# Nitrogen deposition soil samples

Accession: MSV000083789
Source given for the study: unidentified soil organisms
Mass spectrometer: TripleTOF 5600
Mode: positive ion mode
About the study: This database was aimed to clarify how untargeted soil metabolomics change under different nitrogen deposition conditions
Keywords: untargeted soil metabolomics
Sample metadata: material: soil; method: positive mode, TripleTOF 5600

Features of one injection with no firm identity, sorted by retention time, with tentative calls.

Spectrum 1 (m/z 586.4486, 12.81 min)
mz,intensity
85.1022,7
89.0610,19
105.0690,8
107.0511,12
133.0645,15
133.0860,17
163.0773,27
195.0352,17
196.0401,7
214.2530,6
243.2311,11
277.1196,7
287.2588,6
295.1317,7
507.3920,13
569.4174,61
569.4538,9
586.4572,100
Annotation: Small ions: 85.1022 C6H13+. Formula: undetermined. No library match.

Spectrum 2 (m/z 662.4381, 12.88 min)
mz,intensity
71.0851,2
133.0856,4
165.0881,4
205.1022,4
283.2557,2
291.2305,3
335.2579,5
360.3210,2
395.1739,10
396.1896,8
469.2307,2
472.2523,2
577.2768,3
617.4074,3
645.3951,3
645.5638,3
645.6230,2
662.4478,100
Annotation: Small ions: 71.0851 C5H11+. Formula: undetermined. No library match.

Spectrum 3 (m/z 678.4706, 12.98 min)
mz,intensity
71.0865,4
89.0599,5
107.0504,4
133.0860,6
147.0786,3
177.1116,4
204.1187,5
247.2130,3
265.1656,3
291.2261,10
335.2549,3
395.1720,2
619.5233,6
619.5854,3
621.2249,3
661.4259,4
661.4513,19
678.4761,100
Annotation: Small ions: 89.0599 C4H9O2+, 71.0865 C5H11+. Formula: undetermined. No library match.

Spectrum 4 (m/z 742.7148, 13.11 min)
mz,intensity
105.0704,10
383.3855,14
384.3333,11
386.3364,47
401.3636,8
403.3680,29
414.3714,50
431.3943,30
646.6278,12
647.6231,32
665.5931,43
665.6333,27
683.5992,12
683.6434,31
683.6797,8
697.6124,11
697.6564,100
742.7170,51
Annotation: Mass differences fit C2H7N to 697.6564, C3H9N to 683.6434. Small ions: 105.0704 C8H9+. Formula: undetermined. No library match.

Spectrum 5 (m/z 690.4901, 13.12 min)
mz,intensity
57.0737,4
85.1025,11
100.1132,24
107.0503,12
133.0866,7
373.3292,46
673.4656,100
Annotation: Mass differences fit NH3 to 673.4656. Small ions: 133.0866 C6H13O3+, 107.0503 C7H7O+, 100.1132 C6H14N+. Candidate ion formulas, none certain: C40H68NO8+ 0.44. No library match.

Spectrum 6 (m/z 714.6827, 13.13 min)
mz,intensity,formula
105.0709,6,C8H9+
122.0944,1,
358.3086,1,
385.1343,1,
385.3173,2,
386.3417,48,C26H44NO+
387.3404,1,
403.3669,18,C26H47N2O+
414.3709,42,C28H48NO+
415.3821,2,
431.3986,14,C28H51N2O+
432.3987,2,
669.6275,12,C44H81N2O2+ (loss of C2H7N)
696.6445,7,
697.6603,100,C46H85N2O2+ (loss of NH3)
698.6709,2,
714.6810,9,C46H88N3O2+ precursor
Annotation: Ion C46H88N3O2+, likely [M+NH4]+ of C46H84N2O2; structure open. (p = 0.74).
Ranked candidates for C46H84N2O2 [M+NH4]+: CCCCCCCCCCCCCCCCCCCC(=O)NCc1cccc(CNC(=O)CCCCCCCCCCCCCCCCC)c1 (in silico) 16%; something else 84%

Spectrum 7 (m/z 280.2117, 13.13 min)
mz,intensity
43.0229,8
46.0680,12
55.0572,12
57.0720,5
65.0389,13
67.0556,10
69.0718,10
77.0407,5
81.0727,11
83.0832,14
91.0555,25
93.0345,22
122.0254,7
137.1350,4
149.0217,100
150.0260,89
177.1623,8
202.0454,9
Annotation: Small ions: 65.0389 C5H5+. Formula: undetermined. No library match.

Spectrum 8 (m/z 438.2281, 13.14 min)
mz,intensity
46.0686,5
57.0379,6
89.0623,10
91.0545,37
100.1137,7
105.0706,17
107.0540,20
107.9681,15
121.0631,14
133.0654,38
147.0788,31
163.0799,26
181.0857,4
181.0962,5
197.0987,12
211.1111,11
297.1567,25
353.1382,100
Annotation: Small ions: 105.0706 C8H9+, 91.0545 C7H7+. Formula: undetermined. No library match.
